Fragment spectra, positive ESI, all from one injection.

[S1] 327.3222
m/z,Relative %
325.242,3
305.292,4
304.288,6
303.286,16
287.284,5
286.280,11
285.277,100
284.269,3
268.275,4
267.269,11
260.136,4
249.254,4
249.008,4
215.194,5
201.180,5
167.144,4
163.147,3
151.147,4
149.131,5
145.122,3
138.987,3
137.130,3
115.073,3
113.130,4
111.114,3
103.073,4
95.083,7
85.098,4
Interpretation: Tentative composition C21H43O2+. A better scan would help confirm this. Confidence 0.67. tR 1.6 min.
Peak formulas, by exact mass: 285.277 C18H37O2+ (loss of C3H6); 267.269 C18H35O+ (loss of C3H8O); 151.147 C11H19+; 149.131 C11H17+; 103.073 C5H11O2+; 95.083 C7H11+

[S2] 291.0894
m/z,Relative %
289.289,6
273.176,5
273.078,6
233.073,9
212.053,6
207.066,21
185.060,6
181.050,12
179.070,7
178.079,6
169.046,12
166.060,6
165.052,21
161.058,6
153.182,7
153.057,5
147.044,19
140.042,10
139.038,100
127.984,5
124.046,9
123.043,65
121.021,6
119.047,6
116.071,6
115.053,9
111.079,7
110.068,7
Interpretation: Likely epicatechin, Oc1cc(O)c2c(c1)OC(c1ccc(O)c(O)c1)C(O)C2 (C15H14O6, [M+H]+). Class: Flavonoids. Confidence 0.79. tR 2.0 min.
Possible structures for C15H14O6 [M+H]+ (probability): epicatechin, Oc1cc(O)c2c(c1)OC(c1ccc(O)c(O)c1)C(O)C2: 79%; something else: 21%
Peak formulas, by exact mass: 207.066 C11H11O4+ (loss of C4H4O2); 185.060 C12H9O2+; 181.050 C9H9O4+; 179.070 C10H11O3+; 165.052 C9H9O3+; 161.058 C10H9O2+; 147.044 C9H7O2+; 139.038 C7H7O3+; 123.043 C7H7O2+; 119.047 C8H7O+; 115.053 C9H7+; 111.079 C7H11O+

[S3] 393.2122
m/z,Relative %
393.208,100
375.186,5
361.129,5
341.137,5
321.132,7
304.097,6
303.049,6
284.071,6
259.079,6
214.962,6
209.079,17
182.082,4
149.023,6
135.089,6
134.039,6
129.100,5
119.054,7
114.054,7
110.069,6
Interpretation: Ion formula C16H34NaO9+; adduct and structure open. This ion alone may not settle the call. tR 2.4 min.

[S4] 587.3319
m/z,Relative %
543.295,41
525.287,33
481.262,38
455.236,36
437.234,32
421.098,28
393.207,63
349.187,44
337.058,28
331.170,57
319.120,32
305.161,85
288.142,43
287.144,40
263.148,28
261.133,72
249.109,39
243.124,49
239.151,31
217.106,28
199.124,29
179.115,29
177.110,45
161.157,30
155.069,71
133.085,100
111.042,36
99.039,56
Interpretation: Tentative composition C26H51O14+. A better scan would help confirm this. Confidence 0.58. tR 2.8 min.
Peak formulas, by exact mass: 543.295 C24H47O13+ (loss of C2H4O); 525.287 C24H45O12+ (loss of C2H6O2); 481.262 C22H41O11+; 437.234 C20H37O10+; 393.207 C18H33O9+; 349.187 C16H29O8+; 337.058 C8H17O14+; 319.120 C10H23O11+; 305.161 C14H25O7+; 287.144 C21H19O+; 263.148 C12H23O6+; 261.133 C12H21O6+; 249.109 C14H17O4+; 217.106 C10H17O5+; 177.110 C8H17O4+; 155.069 C8H11O3+; 133.085 C6H13O3+; 111.042 C6H7O2+

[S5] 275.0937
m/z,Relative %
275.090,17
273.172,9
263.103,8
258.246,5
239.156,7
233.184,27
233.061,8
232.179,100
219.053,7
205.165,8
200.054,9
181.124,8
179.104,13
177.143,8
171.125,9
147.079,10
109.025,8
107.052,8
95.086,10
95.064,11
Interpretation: Tentative composition C15H15O5+. A better scan would help confirm this. Much of the strong signal is not assigned to this ion. tR 3.2 min.

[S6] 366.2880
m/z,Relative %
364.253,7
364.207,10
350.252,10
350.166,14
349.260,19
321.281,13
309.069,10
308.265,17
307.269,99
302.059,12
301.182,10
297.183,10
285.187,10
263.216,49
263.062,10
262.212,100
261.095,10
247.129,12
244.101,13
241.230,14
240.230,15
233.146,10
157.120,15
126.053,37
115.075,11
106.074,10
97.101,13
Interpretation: Tentative composition C18H40NO6+. A better scan would help confirm this. tR 4.6 min.

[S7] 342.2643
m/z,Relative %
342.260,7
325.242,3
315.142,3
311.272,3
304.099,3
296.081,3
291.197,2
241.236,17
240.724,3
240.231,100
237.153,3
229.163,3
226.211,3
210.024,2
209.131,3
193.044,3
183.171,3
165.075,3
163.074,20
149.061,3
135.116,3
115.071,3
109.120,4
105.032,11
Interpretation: Tentative composition C19H36NO4+. A better scan would help confirm this. Confidence 0.70. tR 4.7 min.
Peak formulas, by exact mass: 342.260 C19H36NO4+ (precursor); 240.231 C15H30NO+; 163.074 C10H11O2+; 105.032 C7H5O+

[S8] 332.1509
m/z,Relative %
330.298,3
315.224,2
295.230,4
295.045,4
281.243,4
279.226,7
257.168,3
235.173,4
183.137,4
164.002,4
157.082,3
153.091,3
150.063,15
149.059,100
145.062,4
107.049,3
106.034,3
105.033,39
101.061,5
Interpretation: Likely Diethylene glycol dibenzoate, O=C(OCCOCCOC(=O)c1ccccc1)c1ccccc1 (C18H18O5, [M+NH4]+). Class: Benzene and substituted derivatives. A better scan would help confirm this. Confidence 0.81. tR 5.4 min.
Possible structures for C18H18O5 [M+NH4]+ (probability): Diethylene glycol dibenzoate, O=C(OCCOCCOC(=O)c1ccccc1)c1ccccc1: 81%; something else: 19%
Peak formulas, by exact mass: 149.059 C9H9O2+; 105.033 C7H5O+ benzoyl

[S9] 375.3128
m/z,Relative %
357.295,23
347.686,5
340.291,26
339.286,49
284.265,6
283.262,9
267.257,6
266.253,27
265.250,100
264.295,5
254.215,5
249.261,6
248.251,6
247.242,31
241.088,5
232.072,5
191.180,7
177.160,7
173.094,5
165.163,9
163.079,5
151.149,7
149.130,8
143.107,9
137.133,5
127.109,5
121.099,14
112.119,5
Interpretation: Likely the lipid MG 18:0;O (C21H42O5, [M+H]+). Confidence 0.72. tR 6.0 min.
Peak formulas, by exact mass: 357.295 C21H41O4+ (loss of H2O); 339.286 C21H39O3+ (loss of 2 H2O); 283.262 C18H35O2+ (loss of C3H8O3); 265.250 C18H33O+; 247.242 C18H31+; 191.180 C14H23+; 165.163 C12H21+; 149.130 C11H17+; 143.107 C8H15O2+; 137.133 C10H17+; 121.099 C9H13+

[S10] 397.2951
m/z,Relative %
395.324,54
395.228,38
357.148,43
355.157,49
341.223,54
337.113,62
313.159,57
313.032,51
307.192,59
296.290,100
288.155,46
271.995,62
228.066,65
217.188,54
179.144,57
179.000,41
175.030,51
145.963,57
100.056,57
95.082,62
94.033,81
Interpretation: Ion formula C21H42NaO5+; adduct and structure open. This ion alone may not settle the call. tR 6.0 min.

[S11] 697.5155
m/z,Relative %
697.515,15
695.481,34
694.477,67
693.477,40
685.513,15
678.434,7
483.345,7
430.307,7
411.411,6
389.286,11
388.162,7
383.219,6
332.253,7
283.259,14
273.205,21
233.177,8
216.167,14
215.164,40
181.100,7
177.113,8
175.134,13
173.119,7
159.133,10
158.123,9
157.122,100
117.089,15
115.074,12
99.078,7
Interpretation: Tentative composition C36H73O12+. A better scan would help confirm this. Confidence 0.62. tR 6.6 min.
Peak formulas, by exact mass: 483.345 C24H51O9+; 389.286 C21H41O6+; 383.219 C24H31O4+; 283.259 C18H35O2+; 273.205 C15H29O4+; 215.164 C12H23O3+; 181.100 C14H13+; 177.113 C8H17O4+; 157.122 C9H17O2+; 117.089 C6H13O2+; 115.074 C6H11O2+; 99.078 C6H11O+

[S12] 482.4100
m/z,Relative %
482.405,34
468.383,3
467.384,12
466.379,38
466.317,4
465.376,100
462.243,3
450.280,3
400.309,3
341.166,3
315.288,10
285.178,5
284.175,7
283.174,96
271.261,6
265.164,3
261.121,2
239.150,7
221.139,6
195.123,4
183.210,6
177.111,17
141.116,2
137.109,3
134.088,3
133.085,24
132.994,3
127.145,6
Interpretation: Likely formula C25H52O7 ([M+NH4]+, ion C25H56NO7+). Class: Organooxygen compounds. Confidence 0.87. tR 6.8 min.
Possible structures for C25H52O7 [M+NH4]+ (probability): CCCCCCCCCCCCCOCCOCCOCCOCCOCCOCCO: 33%; CC(C)CCCCCCCCCCOCCOCCOCCOCCOCCOCCO: 15%; something else: 52%
Peak formulas, by exact mass: 482.405 C25H56NO7+ (precursor); 465.376 C25H53O7+ (loss of NH3); 283.174 C12H27O7+; 183.210 C13H27+

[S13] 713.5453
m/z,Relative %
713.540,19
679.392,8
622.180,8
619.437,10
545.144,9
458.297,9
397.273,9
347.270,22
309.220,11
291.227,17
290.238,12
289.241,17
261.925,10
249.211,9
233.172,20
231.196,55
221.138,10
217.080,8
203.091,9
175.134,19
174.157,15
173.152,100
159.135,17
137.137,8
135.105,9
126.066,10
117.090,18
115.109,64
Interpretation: Tentative composition C37H77O12+. A better scan would help confirm this. Confidence 0.78. tR 7.1 min.
Possible structures for C37H76O12 [M+H]+ (probability): CCCCOCCCOCCCOCCCOCCCOCCCOCCCOCCCOCCCOCCCOCCCOCCCO: 15%; CCCCOCC(C)OCC(C)OCC(C)OCC(C)OCC(C)OCC(C)OCC(C)OCC(C)OCC(C)OCC(C)OCC(C)O: 15%; CCCCOC(C)COC(C)COC(C)COC(C)COC(C)COC(C)COC(C)COC(C)COC(C)COC(C)COC(C)CO: 12%; something else: 58%
Peak formulas, by exact mass: 713.540 C37H77O12+ (precursor); 397.273 C19H41O8+; 347.270 C26H35+; 309.220 C22H29O+; 291.227 C19H31O2+; 233.172 C12H25O4+; 231.196 C13H27O3+; 221.138 C10H21O5+; 203.091 C9H15O5+; 175.134 C9H19O3+; 173.152 C10H21O2+; 159.135 C9H19O2+; 117.090 C6H13O2+; 115.109 C7H15O+

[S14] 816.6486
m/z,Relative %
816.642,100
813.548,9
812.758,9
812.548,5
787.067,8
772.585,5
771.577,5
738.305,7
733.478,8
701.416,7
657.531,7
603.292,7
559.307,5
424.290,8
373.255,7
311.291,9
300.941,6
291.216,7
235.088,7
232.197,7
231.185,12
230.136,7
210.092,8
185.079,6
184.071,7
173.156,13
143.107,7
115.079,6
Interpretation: Tentative composition C46H91NO8P+. tR 7.4 min.

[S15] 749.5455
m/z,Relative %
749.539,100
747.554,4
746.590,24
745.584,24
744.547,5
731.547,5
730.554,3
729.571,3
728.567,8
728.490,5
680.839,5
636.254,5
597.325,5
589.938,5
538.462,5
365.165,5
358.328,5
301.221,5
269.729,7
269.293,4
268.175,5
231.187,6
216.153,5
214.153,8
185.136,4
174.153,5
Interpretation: Tentative composition C38H78NaO12+. This ion alone may not settle the call. tR 7.9 min.

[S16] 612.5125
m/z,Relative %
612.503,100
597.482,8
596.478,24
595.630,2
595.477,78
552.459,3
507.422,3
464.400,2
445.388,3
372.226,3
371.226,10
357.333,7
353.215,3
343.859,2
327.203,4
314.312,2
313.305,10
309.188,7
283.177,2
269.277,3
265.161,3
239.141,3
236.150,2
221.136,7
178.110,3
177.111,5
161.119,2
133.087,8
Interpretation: [M+NH4]+ of C32H66O9; a weak lead is CCCCCCCCCCCCCCCCOCCOCCOCCOCCOCCOCCOCCOCCO or something close to it. Class: Organooxygen compounds. Confidence 0.56. tR 7.9 min.
Possible structures for C32H66O9 [M+NH4]+ (probability): CCCCCCCCCCCCCCCCOCCOCCOCCOCCOCCOCCOCCOCCO: 56%; something else: 44%
Peak formulas, by exact mass: 612.503 C32H70NO9+ (precursor); 595.477 C32H67O9+ (loss of NH3); 507.422 C28H59O7+; 371.226 C16H35O9+; 313.305 C20H41O2+; 309.188 C14H29O7+; 265.161 C12H25O6+

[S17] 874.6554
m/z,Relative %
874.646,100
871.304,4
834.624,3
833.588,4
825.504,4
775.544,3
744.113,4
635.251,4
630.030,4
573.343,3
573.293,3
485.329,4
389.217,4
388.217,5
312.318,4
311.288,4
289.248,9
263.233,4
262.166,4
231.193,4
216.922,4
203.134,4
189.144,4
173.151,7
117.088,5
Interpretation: Tentative composition C48H93NO10P+. Confidence 0.51. tR 8.1 min.
Peak formulas, by exact mass: 874.646 C48H93NO10P+ (precursor); 834.624 C45H89NO10P+ (loss of C3H4); 775.544 C42H80O10P+ (loss of C6H13N); 289.248 C20H33O+; 263.233 C18H31O+; 262.166 C12H24NO5+; 231.193 C13H27O3+; 173.151 C10H21O2+; 117.088 C6H13O2+

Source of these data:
Species: Homo sapiens
Acquired on: maXis
Study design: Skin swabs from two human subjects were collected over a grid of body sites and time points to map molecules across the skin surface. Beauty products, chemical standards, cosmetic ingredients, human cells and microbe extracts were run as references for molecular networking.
Sample metadata: material: skin swab
Title: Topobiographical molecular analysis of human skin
